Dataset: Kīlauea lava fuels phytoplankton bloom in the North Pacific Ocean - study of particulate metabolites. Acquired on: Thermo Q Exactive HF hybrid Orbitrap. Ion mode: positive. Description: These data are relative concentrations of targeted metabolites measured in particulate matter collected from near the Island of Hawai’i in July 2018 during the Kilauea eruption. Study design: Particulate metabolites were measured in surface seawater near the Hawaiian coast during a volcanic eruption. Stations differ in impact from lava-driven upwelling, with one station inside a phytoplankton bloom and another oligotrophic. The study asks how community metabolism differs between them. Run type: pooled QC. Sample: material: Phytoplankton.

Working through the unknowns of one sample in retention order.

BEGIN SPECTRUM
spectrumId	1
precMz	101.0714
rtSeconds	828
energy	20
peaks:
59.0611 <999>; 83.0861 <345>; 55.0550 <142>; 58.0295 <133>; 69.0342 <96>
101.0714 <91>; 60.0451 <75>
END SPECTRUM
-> Ion C4H9N2O+, likely [M+H]+ of C4H8N2O; structure open. Class: Carboxylic acids and derivatives. Confidence 0.90.
Chance of each structure for C4H8N2O [M+H]+: CC(=O)N(C)C=N (in silico) 0.20; none of these 0.80
Fragment ions: m/z 101.0714 C4H9N2O+ (precursor); m/z 60.0451 C2H6NO+ loss of C2H3N; m/z 59.0611 C2H7N2+ loss of C2H2O; m/z 58.0295 C2H4NO+ loss of C2H5N

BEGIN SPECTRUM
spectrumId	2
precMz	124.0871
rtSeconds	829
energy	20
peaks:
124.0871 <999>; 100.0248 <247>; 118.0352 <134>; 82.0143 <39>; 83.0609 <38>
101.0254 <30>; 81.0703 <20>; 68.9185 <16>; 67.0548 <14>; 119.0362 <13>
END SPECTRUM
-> Ion C6H10N3+, likely [M+H]+ of C6H9N3; structure open. The spectrum may be mixed.

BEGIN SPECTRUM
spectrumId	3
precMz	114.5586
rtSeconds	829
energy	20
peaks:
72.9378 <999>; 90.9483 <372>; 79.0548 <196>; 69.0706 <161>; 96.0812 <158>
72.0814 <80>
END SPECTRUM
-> Unassigned. The spectrum may be mixed.

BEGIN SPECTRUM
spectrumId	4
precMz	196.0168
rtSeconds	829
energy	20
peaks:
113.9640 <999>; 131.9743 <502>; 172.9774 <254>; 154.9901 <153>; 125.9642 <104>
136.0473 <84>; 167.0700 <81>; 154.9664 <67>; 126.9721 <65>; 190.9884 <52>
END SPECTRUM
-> Likely inorganic or metal-containing ion. Confidence 0.80.

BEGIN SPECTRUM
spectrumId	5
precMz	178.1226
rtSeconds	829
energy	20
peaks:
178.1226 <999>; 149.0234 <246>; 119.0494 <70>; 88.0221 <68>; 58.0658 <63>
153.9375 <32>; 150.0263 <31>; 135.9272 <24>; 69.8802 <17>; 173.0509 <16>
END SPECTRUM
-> Best ion formula, uncertain: C11H16NO+.

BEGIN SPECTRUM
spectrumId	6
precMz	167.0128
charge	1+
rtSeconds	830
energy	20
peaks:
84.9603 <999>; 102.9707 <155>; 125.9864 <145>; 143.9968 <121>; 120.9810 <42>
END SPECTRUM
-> Likely inorganic or metal-containing ion. Confidence 0.80.

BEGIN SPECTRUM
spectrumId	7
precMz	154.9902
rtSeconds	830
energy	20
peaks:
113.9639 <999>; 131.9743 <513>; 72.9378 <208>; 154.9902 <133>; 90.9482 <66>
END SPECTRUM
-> Likely inorganic or metal-containing ion. Confidence 0.80.

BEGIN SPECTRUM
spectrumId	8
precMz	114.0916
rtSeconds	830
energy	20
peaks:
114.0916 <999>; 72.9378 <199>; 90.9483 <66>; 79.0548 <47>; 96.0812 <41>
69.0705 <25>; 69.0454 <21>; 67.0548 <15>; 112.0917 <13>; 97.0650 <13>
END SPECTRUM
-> Ion C6H12NO+, likely [M+H]+ of C6H11NO; structure open. The spectrum may be mixed.

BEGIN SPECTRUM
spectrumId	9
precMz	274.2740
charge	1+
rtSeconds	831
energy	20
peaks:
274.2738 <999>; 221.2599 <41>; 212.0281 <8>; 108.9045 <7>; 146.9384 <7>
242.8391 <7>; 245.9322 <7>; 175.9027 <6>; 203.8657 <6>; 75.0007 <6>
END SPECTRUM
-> Best ion formula, uncertain: C16H36NO2+.

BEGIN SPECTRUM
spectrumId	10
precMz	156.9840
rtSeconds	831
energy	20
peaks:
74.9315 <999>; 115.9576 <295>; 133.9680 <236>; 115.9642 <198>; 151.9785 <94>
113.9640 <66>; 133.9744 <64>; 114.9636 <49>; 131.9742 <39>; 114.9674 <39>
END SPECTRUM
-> Likely inorganic or metal-containing ion. Confidence 0.80.

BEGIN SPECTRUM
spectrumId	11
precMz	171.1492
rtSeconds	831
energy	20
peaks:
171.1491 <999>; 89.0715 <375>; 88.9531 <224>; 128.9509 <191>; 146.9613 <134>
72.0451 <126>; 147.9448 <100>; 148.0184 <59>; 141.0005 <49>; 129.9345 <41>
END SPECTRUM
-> Ion formula C9H19N2O+; adduct and structure open. A better scan would help confirm this.

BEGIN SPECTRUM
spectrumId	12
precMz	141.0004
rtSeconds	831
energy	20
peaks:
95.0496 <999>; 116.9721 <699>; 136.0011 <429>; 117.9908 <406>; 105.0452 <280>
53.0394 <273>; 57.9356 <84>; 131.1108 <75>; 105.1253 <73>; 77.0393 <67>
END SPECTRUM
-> Ion formula C6H5O2S+; adduct and structure open. Much of the strong signal is not assigned to this ion.

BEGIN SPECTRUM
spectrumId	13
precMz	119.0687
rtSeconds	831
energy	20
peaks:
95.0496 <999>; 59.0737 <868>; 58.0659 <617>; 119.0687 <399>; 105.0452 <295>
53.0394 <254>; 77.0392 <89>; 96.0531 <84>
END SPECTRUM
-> Best ion formula, uncertain: C8H8N+. What was isolated is the M+1 isotope of that ion.

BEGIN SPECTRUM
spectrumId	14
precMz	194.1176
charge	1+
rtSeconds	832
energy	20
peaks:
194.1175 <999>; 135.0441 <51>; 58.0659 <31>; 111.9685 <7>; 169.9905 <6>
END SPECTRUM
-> Tentatively (4-carboxyphenyl)methyl-trimethylazanium, C[N+](C)(C)Cc1ccc(C(=O)O)cc1 (C11H16NO2, [M]+). Confidence 0.58.
Chance of each structure for C11H16NO2 [M]+: (4-carboxyphenyl)methyl-trimethylazanium, C[N+](C)(C)Cc1ccc(C(=O)O)cc1 0.58; (3-carboxyphenyl)methyl-trimethylazanium, C[N+](C)(C)Cc1cccc(C(=O)O)c1 0.06; none of these 0.36
Fragment ions: m/z 194.1175 C11H16NO2+ (precursor); m/z 135.0441 C8H7O2+ loss of C3H9N; m/z 58.0659 C3H8N+ loss of C8H8O2

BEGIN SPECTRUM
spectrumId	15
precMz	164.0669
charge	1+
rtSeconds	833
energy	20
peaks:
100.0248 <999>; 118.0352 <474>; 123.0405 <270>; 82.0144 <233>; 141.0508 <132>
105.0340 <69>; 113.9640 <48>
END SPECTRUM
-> Likely magnesium adduct ion: MgC6H10N3O+. Confidence 0.56.
